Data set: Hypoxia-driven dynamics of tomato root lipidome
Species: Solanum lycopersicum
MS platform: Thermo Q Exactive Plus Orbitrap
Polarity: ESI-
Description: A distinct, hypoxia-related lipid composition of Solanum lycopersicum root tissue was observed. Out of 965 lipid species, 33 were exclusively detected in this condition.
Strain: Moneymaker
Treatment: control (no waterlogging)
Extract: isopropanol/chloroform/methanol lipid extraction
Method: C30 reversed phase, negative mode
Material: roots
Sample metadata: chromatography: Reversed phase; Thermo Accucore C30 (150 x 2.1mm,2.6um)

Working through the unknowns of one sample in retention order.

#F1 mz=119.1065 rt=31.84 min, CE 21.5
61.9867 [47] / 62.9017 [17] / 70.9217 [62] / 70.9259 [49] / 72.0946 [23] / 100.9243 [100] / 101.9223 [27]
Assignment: Reads as inorganic or metal-containing ion. A better scan would help confirm this. The spectrum may be mixed.

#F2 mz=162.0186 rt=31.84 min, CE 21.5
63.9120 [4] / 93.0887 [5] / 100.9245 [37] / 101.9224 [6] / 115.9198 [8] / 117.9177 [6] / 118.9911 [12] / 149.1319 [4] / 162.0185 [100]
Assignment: Reads as inorganic or metal-containing ion.

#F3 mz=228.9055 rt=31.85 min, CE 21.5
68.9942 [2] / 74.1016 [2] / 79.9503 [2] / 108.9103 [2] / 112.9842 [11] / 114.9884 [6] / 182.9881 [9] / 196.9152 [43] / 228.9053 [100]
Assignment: Reads as inorganic or metal-containing ion.

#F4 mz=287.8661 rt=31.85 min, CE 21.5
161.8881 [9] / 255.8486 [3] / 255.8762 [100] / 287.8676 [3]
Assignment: Reads as inorganic or metal-containing ion. A better scan would help confirm this.

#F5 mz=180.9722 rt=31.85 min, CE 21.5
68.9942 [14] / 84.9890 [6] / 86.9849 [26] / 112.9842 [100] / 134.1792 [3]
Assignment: Reads as inorganic or metal-containing ion.

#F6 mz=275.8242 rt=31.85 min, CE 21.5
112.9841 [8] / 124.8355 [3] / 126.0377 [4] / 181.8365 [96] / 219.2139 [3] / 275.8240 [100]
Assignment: Reads as inorganic or metal-containing ion.

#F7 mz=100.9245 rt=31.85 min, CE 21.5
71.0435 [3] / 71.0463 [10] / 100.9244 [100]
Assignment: Reads as inorganic or metal-containing ion. A better scan would help confirm this. The spectrum may be mixed.

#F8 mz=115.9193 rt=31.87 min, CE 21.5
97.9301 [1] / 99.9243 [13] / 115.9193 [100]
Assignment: Reads as inorganic or metal-containing ion. A better scan would help confirm this.

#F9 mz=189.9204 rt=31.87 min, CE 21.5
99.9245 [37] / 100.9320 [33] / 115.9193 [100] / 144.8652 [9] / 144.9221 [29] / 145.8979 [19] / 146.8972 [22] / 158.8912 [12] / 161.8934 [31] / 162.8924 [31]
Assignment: Reads as inorganic or metal-containing ion.

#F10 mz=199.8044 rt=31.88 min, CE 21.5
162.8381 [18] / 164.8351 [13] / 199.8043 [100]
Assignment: Reads as inorganic or metal-containing ion. A better scan would help confirm this.

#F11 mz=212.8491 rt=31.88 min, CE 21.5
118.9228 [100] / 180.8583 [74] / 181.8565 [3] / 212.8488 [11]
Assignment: Reads as inorganic or metal-containing ion. The spectrum may be mixed.

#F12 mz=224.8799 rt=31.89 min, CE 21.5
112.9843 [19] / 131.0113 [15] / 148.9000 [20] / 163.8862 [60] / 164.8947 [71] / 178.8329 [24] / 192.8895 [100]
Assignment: Reads as inorganic or metal-containing ion.

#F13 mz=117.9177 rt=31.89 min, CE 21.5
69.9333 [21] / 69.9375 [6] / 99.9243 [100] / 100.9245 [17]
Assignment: Reads as inorganic or metal-containing ion. The spectrum may be mixed.

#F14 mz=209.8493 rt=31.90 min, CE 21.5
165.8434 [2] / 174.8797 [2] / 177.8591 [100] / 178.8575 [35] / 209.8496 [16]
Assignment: Reads as inorganic or metal-containing ion.

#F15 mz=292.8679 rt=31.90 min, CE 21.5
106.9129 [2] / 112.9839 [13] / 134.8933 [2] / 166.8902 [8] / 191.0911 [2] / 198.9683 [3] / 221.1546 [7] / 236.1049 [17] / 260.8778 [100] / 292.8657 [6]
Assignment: Reads as inorganic or metal-containing ion.
